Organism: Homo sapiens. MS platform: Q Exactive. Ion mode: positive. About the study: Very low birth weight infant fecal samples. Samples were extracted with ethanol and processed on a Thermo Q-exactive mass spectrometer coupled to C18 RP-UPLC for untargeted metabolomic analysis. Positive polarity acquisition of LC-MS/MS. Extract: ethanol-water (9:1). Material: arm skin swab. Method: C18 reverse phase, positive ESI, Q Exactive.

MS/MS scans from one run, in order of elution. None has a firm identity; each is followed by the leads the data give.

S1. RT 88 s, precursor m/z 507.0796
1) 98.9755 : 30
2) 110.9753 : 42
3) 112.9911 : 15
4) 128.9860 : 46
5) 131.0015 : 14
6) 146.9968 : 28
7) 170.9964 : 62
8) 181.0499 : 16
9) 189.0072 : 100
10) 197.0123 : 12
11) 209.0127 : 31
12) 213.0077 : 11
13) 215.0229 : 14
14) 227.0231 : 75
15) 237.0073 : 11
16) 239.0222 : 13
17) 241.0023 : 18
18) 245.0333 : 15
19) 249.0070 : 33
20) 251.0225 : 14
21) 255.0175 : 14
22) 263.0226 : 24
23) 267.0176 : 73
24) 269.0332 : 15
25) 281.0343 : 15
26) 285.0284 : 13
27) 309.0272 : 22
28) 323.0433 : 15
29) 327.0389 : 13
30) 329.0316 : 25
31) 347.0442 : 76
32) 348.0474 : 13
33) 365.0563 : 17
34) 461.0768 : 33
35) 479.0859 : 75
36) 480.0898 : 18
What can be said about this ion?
Reads as metal adduct ion. Confidence 0.75.

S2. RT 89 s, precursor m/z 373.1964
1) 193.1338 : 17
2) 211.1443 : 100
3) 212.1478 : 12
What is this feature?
Tentative composition C17H29N2O7+. Confidence 0.61.
Assigned peaks: 193.1338 = C11H17N2O+; 211.1443 = C11H19N2O2+

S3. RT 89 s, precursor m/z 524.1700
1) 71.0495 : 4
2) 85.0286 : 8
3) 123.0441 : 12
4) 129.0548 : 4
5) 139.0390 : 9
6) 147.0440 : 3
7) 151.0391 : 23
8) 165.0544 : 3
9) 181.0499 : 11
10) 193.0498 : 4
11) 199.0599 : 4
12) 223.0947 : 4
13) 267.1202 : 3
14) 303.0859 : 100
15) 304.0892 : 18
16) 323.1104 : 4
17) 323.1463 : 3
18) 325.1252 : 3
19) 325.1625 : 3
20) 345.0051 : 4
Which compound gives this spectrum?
Fragments with one fitting formula: 85.0286 C4H5O2+. Ranked ion formulas (unconfirmed): C19H30N3O14+, score 0.12. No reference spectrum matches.

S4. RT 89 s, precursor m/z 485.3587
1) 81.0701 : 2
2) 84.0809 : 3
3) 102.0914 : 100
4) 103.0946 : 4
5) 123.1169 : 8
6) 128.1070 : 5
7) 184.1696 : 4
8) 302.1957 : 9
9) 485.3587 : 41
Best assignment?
Likely CC1(C)CC(OC(=O)CCC(=O)OC2CC(C)(C)N(CCO)C(C)(C)C2)CC(C)(C)N1CCO (C26H48N2O6, [M+H]+). Confidence 0.72.
Assigned peaks: 102.0914 = C5H12NO+; 123.1169 = C9H15+; 128.1070 = C7H14NO+; 184.1696 = C11H22NO+ (piece *C1CC(C)(C)N(CCO)C(C)(C)C1); 302.1957 = C15H28NO5+ (piece *OC(=O)CCC(=O)OC1CC(C)(C)N(CCO)C(C)(C)C1); 485.3587 = C26H49N2O6+ precursor
Ranked candidates for C26H48N2O6 [M+H]+: CC1(C)CC(OC(=O)CCC(=O)OC2CC(C)(C)N(CCO)C(C)(C)C2)CC(C)(C)N1CCO, p=72%; CCON1C(C)(C)CC(OC(=O)CCC(=O)OC2CC(C)(C)N(OCC)C(C)(C)C2)CC1(C)C, p=4%; something else, p=24%

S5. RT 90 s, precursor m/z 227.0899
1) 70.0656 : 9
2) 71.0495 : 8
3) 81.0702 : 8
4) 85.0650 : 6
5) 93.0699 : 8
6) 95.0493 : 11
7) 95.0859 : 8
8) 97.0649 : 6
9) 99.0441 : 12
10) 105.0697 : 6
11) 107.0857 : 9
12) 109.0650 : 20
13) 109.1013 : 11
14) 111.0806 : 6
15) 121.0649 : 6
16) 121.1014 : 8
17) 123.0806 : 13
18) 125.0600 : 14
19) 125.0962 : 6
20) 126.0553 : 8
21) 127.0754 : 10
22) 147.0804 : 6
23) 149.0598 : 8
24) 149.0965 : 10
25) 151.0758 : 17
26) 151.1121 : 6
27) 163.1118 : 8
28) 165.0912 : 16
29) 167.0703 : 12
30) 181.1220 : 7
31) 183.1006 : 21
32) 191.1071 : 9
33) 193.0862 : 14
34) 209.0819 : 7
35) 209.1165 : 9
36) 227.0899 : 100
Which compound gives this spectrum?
Neutral losses: CO2 to 183.1006. Fragments with one fitting formula: 109.1013 C8H13+, 107.0857 C8H11+, 105.0697 C8H9+, 95.0859 C7H11+, 93.0699 C7H9+, 81.0702 C6H9+, 70.0656 C4H8N+. Commonly read as 70.0656 (proline immonium), though other structures fit. No formula scored well. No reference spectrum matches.

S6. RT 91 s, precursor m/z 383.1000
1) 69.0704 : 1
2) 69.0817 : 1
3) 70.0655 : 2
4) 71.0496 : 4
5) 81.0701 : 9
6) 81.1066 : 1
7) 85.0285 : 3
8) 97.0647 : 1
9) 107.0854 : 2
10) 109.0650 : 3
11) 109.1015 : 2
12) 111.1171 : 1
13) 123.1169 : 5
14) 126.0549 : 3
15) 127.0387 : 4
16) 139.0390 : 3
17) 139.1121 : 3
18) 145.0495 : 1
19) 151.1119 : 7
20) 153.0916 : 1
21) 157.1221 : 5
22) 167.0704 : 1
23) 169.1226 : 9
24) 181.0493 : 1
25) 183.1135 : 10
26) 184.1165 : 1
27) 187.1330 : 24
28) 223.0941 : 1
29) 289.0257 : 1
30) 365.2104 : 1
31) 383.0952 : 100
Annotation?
Fragments with one fitting formula: 123.1169 C9H15+, 109.1015 C8H13+, 107.0854 C8H11+, 85.0285 C4H5O2+, 81.0701 C6H9+, 70.0655 C4H8N+. No formula scored well. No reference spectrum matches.

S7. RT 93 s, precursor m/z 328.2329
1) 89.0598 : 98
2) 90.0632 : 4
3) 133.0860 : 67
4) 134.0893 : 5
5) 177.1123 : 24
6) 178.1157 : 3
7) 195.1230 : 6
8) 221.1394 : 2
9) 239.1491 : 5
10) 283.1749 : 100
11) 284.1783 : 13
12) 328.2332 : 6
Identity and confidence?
Tentatively CCOCCOCCOCCOCCOCCOCCO (C14H30O7, [M+NH4]+). Confidence 0.63.
Assigned peaks: 89.0598 = C4H9O2+; 133.0860 = C6H13O3+; 177.1123 = C8H17O4+; 195.1230 = C8H19O5+; 239.1491 = C10H23O6+; 283.1749 = C12H27O7+; 328.2332 = C14H34NO7+ precursor
Ranked candidates for C14H30O7 [M+NH4]+: CCOCCOCCOCCOCCOCCOCCO, p=63%; something else, p=37%

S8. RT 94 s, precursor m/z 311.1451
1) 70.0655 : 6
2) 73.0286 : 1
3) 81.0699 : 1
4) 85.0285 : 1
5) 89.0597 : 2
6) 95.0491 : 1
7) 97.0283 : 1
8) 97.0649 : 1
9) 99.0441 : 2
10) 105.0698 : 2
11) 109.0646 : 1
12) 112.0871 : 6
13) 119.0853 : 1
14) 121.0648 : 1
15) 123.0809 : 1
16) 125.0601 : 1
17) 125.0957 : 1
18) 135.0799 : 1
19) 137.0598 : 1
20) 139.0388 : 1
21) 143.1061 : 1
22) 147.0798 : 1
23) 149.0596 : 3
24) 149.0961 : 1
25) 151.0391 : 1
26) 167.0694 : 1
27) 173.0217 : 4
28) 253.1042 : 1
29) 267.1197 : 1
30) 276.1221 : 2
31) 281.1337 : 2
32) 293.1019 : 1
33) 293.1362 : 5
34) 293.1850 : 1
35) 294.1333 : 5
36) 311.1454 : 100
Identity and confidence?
Neutral losses: H2O to 293.1362, CH2O to 281.1337. Fragments with one fitting formula: 119.0853 C9H11+, 105.0698 C8H9+, 89.0597 C4H9O2+, 85.0285 C4H5O2+, 81.0699 C6H9+, 73.0286 C3H5O2+, 70.0655 C4H8N+. Commonly read as 89.0597 (polyethylene glycol unit), 70.0655 (proline immonium), though other structures fit. No formula scored well. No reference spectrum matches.

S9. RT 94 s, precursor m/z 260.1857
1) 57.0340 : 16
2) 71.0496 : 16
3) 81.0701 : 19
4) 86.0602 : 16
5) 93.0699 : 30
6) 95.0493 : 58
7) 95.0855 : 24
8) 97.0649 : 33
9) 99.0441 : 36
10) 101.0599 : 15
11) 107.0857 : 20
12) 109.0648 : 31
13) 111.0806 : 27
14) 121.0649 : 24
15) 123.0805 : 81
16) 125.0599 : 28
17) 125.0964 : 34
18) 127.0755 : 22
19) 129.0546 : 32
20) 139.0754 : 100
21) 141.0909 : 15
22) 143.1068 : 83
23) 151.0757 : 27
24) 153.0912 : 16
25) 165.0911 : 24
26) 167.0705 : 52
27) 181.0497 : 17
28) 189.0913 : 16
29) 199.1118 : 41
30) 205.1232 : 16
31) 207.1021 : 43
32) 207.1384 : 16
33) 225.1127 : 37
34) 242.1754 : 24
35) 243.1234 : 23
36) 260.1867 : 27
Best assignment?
Composition C13H26NO4+; not identified further. This scan alone may not settle the call. Confidence 0.97.
Assigned peaks: 57.0340 = C3H5O+; 71.0496 = C4H7O+; 81.0701 = C6H9+; 93.0699 = C7H9+; 95.0493 = C6H7O+; 95.0855 = C7H11+; 97.0649 = C6H9O+; 99.0441 = C5H7O2+; 101.0599 = C5H9O2+; 107.0857 = C8H11+; 109.0648 = C7H9O+; 111.0806 = C7H11O+; 121.0649 = C8H9O+; 125.0599 = C7H9O2+; 127.0755 = C7H11O2+; 129.0546 = C6H9O3+; 139.0754 = C8H11O2+; 141.0909 = C8H13O2+; 143.1068 = C8H15O2+; 165.0911 = C10H13O2+; 207.1384 = C13H19O2+; 242.1754 = C13H24NO3+; 260.1867 = C13H26NO4+ precursor

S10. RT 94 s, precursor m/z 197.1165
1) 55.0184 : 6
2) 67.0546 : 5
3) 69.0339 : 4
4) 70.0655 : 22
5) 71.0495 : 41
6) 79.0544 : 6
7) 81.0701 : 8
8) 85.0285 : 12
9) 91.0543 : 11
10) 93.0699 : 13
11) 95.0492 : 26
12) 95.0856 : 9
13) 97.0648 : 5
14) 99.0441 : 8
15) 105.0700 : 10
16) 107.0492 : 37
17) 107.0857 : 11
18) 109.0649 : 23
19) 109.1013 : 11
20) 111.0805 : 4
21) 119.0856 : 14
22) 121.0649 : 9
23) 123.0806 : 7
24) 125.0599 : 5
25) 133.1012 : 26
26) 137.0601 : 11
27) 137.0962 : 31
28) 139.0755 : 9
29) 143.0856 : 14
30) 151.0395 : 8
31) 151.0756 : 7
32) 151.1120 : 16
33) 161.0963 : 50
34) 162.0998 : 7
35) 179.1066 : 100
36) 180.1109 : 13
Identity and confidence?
Neutral losses: H2O to 179.1066, 2 H2O to 161.0963, C2H4O2 to 137.0962, CH2O2 + H2O to 133.1012. Fragments with one fitting formula: 133.1012 C10H13+, 119.0856 C9H11+, 109.1013 C8H13+, 107.0857 C8H11+, 105.0700 C8H9+, 95.0856 C7H11+, 93.0699 C7H9+, 91.0543 C7H7+, 85.0285 C4H5O2+, 81.0701 C6H9+, 79.0544 C6H7+, 55.0184 C3H3O+. No formula scored well. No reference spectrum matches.

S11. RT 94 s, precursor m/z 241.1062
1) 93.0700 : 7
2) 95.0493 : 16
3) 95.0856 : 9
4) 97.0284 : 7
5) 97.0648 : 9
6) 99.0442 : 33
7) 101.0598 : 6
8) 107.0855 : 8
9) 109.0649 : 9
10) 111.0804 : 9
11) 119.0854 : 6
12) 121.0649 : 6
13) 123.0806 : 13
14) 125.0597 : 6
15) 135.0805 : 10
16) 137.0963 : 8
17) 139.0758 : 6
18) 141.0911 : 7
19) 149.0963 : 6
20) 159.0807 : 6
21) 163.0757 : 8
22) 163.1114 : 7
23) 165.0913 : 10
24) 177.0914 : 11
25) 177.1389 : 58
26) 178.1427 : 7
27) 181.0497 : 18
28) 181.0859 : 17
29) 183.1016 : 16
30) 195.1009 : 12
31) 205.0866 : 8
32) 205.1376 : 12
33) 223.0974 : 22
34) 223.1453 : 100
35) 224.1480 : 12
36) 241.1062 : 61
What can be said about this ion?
Composition C12H17O5+; not identified further. This scan alone may not settle the call.

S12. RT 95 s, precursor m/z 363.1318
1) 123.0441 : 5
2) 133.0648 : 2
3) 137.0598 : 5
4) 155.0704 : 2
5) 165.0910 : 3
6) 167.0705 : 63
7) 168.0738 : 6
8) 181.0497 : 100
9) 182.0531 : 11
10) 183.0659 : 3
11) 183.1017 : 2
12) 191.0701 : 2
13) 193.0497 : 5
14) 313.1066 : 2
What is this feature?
Ion C15H23O10+, likely [M+H]+ of C15H22O10; structure open. Confidence 0.83.
Assigned peaks: 123.0441 = C7H7O2+; 137.0598 = C8H9O2+; 167.0705 = C9H11O3+; 181.0497 = C9H9O4+; 193.0497 = C10H9O4+
Ranked candidates for C15H22O10 [M+H]+: 2,3,4,5,6-pentahydroxyhexyl 4-hydroxy-3,5-dimethoxybenzoate, COc1cc(C(=O)OCC(O)C(O)C(O)C(O)CO)cc(OC)c1O, p=49%; COc1cc(C(=O)C(O)C(O)C(O)C(O)C(O)CO)cc(OC)c1O (in silico), p=4%; something else, p=47%

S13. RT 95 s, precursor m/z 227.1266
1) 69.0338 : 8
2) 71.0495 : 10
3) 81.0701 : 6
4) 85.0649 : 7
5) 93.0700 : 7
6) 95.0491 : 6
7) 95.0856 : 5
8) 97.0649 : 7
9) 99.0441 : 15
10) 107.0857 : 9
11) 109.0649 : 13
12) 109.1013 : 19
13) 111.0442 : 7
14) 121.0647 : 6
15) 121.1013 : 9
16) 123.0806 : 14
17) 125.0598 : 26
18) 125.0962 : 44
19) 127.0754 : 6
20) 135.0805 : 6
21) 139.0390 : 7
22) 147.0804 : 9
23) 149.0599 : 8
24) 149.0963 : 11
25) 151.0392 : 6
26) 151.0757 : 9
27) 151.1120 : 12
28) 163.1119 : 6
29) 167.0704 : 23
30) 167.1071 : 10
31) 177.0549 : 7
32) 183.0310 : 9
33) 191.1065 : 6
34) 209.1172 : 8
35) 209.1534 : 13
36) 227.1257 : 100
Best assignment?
Neutral losses: H2O to 209.1172, 2 H2O to 191.1065, CH2O2 + H2O to 163.1119, C5H8O4 to 95.0856. Ranked ion formulas (unconfirmed): C12H19O4+, score 0.75. Assuming C12H19O4+: fragments: 209.1172 C12H17O3+, 191.1065 C12H15O2+, 167.1071 C10H15O2+, 167.0704 C9H11O3+, 163.1119 C11H15O+, 151.1120 C10H15O+, 151.0757 C9H11O2+, 149.0963 C10H13O+, 149.0599 C9H9O2+, 147.0804 C10H11O+, 139.0390 C7H7O3+, 135.0805 C9H11O+, 127.0754 C7H11O2+, 125.0598 C7H9O2+, 121.0647 C8H9O+, 111.0442 C6H7O2+, 109.1013 C8H13+, 109.0649 C7H9O+, 107.0857 C8H11+, 99.0441 C5H7O2+, 97.0649 C6H9O+, 95.0856 C7H11+, 95.0491 C6H7O+, 93.0700 C7H9+, 85.0649 C5H9O+, 81.0701 C6H9+, 71.0495 C4H7O+, 69.0338 C4H5O+. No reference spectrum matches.

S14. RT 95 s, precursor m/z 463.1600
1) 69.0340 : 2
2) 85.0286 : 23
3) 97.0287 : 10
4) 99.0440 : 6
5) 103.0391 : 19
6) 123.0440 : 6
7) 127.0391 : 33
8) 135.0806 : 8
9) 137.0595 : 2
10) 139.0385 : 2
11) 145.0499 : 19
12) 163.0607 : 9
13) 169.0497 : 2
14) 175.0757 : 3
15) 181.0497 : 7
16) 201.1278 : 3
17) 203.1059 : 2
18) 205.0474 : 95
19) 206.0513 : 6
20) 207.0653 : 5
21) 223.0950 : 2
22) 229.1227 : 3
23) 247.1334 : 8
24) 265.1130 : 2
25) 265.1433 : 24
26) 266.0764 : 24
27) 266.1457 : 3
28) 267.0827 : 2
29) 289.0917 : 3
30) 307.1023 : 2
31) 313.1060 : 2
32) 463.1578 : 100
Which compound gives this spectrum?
Tentatively COc1cc(C(O)C(CO)Oc2c(OC)cc(C(O)C(O)CO)cc2OC)ccc1O (C21H28O10, [M+Na]+). This scan alone may not settle the call. Confidence 0.55.
Assigned peaks: 85.0286 = C4H5O2+; 97.0287 = C5H5O2+; 99.0440 = C5H7O2+; 103.0391 = C4H7O3+; 123.0440 = C7H7O2+; 127.0391 = C6H7O3+; 135.0806 = C9H11O+; 145.0499 = C6H9O4+; 163.0607 = C6H11O5+; 181.0497 = C9H9O4+; 205.0474 = C9H10NaO4+; 207.0653 = C11H11O4+; 247.1334 = C15H19O3+; 265.1433 = C15H21O4+; 266.0764 = C11H15NaO6+•; 463.1578 = C21H28NaO10+ precursor
Ranked candidates for C21H28O10 [M+Na]+: COc1cc(C(O)C(CO)Oc2c(OC)cc(C(O)C(O)CO)cc2OC)ccc1O, p=55%; something else, p=45%

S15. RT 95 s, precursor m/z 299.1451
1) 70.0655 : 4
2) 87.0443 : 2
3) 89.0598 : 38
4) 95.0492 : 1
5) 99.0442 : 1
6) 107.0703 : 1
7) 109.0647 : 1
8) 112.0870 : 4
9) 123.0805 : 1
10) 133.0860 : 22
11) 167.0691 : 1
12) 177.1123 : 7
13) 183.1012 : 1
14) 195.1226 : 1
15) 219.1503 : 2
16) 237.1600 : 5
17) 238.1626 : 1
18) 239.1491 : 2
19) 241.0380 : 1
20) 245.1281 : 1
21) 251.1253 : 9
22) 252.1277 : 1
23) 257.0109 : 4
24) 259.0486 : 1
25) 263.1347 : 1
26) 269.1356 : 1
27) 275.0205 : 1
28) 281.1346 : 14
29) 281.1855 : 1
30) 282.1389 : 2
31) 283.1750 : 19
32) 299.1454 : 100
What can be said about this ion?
Neutral losses: H2O to 281.1346. Fragments with one fitting formula: 89.0598 C4H9O2+, 70.0655 C4H8N+. Commonly read as 89.0598 (polyethylene glycol unit), though other structures fit. No formula scored well. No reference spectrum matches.

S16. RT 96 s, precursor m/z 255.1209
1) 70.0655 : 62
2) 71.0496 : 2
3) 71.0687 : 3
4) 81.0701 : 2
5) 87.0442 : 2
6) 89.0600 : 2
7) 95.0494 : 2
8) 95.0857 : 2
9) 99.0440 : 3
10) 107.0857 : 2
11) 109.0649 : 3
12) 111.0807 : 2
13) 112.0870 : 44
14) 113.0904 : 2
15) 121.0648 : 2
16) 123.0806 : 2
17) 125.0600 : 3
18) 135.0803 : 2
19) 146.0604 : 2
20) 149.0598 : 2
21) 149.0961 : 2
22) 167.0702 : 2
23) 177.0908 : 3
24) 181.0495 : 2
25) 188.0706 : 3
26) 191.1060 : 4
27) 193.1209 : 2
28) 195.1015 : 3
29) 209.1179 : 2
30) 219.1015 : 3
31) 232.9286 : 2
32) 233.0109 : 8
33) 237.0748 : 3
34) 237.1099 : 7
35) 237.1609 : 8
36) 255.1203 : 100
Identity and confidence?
Neutral losses: H2O to 237.1099. Fragments with one fitting formula: 70.0655 C4H8N+. Commonly read as 70.0655 (proline immonium), though other structures fit. No formula scored well. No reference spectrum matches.
